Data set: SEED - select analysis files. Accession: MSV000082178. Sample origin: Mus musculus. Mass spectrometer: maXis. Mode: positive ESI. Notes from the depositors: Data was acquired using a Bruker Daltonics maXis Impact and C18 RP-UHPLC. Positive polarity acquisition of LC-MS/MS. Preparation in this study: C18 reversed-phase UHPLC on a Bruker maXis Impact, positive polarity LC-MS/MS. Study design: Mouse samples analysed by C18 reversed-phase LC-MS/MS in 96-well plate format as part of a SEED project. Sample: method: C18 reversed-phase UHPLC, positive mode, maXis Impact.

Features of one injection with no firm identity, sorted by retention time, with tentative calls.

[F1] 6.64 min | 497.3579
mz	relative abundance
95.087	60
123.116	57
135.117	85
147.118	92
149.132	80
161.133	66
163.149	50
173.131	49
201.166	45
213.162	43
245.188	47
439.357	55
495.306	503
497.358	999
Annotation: By mass alone: 163.149 C12H19+, 161.133 C12H17+, 147.118 C11H15+, 95.087 C7H11+.

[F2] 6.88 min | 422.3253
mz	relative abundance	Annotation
145.102	280	C11H13+
147.117	126	C11H15+
149.133	106	C11H17+
199.149	133	C15H19+
213.165	139	C16H21+
215.179	157	C16H23+
309.257	999	C23H33+
310.261	237
337.252	315	C24H33O+ loss of CH11NO3
355.215	106
355.262	737	C24H35O2+ loss of CH9NO2
356.263	221
369.278	275	C25H37O2+ loss of 2 H2O + NH3
373.272	184	C24H37O3+ loss of CH7NO
Annotation: [M+NH4]+ of C25H40O4; probably methyl (3alpha)-3-hydroxy-12-oxocholan-24-oate, COC(=O)CCC(C)C1CCC2C3CCC4CC(O)CCC4(C)C3CC(=O)C12C or a near isomer. Class: Steroids and steroid derivatives.
Chance of each structure for C25H40O4 [M+NH4]+: 0.35 methyl (3alpha)-3-hydroxy-12-oxocholan-24-oate, COC(=O)CCC(C)C1CCC2C3CCC4CC(O)CCC4(C)C3CC(=O)C12C | 0.09 COC1CCC2(C)C(CCC3C2CC(=O)C2(C)C(C(C)CCC(=O)O)CCC32)C1 | 0.03 COC(=O)CCC(C)C1CCC2C3CCC4CCCCC4(C)C3C(O)C(=O)C12C | 0.53 none of these

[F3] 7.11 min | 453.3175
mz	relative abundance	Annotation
95.085	216	C7H11+
115.036	191	C3H8NaO3+
119.086	140	C9H11+
121.101	308	C9H13+
133.101	242	C10H13+
135.116	253	C10H15+
145.101	153	C11H13+
147.118	184	C11H15+
149.136	139
161.132	148	C12H17+
187.148	142	C14H19+
189.161	149
261.185	308	C15H26NaO2+
453.317	999	C24H46NaO6+ precursor
Annotation: Ion formula probably C24H46NaO6+. This scan alone may not settle the call.

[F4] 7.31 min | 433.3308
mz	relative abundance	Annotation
85.065	50	C5H9O+
121.100	61
135.118	57	C10H15+
147.118	248	C11H15+
159.117	58	C12H15+
161.134	170	C12H17+
173.133	49	C13H17+
255.163	43
255.212	999	C19H27+
256.216	171
273.222	729	C19H29O+
274.226	141
415.316	127
416.321	62
Annotation: [M+H]+ of C27H44O4; a weak lead is Barbourgenin, CC1C2C(CC3C4CCC5CC(O)CCC5(C)C4CCC32C)OC12CCC(CO)CO2 or something close to it.

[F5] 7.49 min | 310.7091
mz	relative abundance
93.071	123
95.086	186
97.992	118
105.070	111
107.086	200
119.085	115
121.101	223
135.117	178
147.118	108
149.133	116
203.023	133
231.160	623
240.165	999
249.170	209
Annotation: By mass alone: 95.086 C7H11+, 93.071 C7H9+.

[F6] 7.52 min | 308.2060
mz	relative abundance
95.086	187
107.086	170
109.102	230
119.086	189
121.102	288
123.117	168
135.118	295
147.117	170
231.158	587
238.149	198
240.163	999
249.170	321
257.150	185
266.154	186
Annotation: By mass alone: 147.117 C11H15+, 135.118 C10H15+, 121.102 C9H13+, 109.102 C8H13+, 95.086 C7H11+.

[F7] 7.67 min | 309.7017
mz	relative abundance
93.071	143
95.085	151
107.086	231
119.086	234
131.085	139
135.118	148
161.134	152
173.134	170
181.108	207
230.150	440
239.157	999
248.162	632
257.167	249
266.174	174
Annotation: By mass alone: 93.071 C7H9+.

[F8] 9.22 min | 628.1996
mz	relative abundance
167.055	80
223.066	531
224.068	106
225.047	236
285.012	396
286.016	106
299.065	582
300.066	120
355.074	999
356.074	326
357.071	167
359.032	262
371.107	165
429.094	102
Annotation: Likely siloxane background ion. This scan alone may not settle the call.

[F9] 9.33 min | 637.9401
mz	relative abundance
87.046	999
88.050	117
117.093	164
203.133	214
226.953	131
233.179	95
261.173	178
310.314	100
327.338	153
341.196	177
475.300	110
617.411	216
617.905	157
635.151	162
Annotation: By mass alone: 117.093 C6H13O2+, 87.046 C4H7O2+.

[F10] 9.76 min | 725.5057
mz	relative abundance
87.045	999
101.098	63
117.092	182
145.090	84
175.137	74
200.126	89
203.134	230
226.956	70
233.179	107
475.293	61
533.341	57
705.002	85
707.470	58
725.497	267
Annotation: By mass alone: 101.098 C6H13O+, 87.045 C4H7O2+.

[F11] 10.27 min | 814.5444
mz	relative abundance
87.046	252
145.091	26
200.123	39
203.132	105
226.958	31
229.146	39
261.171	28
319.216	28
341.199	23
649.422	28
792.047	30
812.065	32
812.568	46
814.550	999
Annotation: By mass alone: 87.046 C4H7O2+.

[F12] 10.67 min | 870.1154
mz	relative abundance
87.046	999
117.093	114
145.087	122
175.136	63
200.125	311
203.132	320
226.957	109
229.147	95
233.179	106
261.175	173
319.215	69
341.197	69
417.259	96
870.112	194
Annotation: By mass alone: 117.093 C6H13O2+, 87.046 C4H7O2+.

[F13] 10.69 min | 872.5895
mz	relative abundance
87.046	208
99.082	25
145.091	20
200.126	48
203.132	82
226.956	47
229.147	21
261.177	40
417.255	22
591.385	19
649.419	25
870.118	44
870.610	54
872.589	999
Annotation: By mass alone: 99.082 C6H11O+, 87.046 C4H7O2+.

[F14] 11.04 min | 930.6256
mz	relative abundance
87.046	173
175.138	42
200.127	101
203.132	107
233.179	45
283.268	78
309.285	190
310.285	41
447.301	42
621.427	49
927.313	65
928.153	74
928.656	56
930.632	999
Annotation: By mass alone: 87.046 C4H7O2+.

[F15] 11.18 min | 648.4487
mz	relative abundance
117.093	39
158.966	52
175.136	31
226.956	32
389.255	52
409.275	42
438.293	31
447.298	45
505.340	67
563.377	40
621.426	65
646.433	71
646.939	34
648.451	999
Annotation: By mass alone: 117.093 C6H13O2+.

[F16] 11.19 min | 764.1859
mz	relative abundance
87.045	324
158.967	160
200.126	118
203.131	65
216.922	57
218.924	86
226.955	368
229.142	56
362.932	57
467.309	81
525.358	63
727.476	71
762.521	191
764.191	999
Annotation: By mass alone: 87.045 C4H7O2+.

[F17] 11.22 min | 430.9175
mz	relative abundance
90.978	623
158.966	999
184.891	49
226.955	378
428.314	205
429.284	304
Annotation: Reads as salt cluster ion (C6H6O12Na7+).

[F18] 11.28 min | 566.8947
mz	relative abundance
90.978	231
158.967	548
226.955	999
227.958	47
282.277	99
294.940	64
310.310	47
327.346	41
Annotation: Likely inorganic or metal-containing ion.

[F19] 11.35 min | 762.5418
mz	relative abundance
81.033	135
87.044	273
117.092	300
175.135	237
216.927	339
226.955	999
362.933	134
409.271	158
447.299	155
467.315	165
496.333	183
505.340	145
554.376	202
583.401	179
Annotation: By mass alone: 87.044 C4H7O2+.

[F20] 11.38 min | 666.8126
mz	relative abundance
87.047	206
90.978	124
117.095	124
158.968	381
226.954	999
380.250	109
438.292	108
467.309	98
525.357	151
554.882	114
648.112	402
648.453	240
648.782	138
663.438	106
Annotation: Likely inorganic or metal-containing ion. This scan alone may not settle the call.

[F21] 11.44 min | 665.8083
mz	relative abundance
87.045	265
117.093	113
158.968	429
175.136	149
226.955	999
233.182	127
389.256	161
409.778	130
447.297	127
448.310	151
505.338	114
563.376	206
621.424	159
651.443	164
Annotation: Likely inorganic or metal-containing ion. This scan alone may not settle the call.

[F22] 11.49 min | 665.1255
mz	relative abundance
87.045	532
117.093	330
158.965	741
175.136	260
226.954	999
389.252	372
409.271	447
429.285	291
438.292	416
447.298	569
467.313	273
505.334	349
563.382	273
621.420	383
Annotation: By mass alone: 117.093 C6H13O2+, 87.045 C4H7O2+.

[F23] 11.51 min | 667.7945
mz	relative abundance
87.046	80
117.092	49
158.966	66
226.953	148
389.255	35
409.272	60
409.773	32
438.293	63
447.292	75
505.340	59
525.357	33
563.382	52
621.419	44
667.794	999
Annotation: Likely inorganic or metal-containing ion. This scan alone may not settle the call.

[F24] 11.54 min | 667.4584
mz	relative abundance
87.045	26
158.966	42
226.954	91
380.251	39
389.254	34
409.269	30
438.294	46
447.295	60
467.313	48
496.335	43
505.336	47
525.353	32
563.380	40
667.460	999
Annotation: By mass alone: 87.045 C4H7O2+.

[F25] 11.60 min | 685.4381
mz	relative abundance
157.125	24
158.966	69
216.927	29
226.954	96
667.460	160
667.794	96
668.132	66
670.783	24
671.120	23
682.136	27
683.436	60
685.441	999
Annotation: The ion is C42H63NaO4P+. This ion alone may not settle the call.

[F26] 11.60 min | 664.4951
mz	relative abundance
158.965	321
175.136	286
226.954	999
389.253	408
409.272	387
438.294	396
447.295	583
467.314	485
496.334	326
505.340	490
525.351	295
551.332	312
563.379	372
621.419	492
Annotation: Unknown.

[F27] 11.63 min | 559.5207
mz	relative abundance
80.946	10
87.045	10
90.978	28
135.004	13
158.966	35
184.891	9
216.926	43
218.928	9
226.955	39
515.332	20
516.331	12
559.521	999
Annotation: The ion is C34H68N2NaO2+. This ion alone may not settle the call.

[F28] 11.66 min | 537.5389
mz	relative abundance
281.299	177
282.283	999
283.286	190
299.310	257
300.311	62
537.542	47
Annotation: The ion is C34H69N2O2+. This scan alone may not settle the call. Some main peaks are unassigned, so the spectrum may be mixed.

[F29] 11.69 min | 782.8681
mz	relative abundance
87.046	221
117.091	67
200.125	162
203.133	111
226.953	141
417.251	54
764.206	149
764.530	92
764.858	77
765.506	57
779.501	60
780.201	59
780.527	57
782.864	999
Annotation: Losses from the precursor: H2O to 764.858. By mass alone: 87.046 C4H7O2+.
